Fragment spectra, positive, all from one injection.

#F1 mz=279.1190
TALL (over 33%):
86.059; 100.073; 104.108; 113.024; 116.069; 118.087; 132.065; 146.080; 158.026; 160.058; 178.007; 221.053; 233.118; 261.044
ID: Ion C10H19N2O7+, likely [M+H]+ of C10H18N2O7; structure open. RT 0.8 min.

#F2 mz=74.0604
TALL (over 33%):
45.034 [C2H5O+ loss of CH3N]; 56.049 [C3H6N+ loss of H2O]
MEDIUM (8 to 33%):
58.061
SHORT (up to 8%):
40.018 [C2H2N+ loss of CH6O]; 43.030; 46.065; 48.534; 56.078; 59.062; 74.060 [C3H8NO+ (precursor)]
ID: Ion C3H8NO+, likely [M+H]+ of C3H7NO; structure open. (p = 0.95). RT 0.9 min.

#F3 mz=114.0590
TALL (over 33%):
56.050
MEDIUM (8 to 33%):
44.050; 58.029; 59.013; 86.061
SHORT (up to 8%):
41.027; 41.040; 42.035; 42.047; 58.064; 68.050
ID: No confident match or formula. RT 0.8 min.

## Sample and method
Organism: Homo sapiens
MS platform: 6545 Q-TOF LC/MS
Method: reversed-phase LC
Dose: 5 uL injection
Dataset: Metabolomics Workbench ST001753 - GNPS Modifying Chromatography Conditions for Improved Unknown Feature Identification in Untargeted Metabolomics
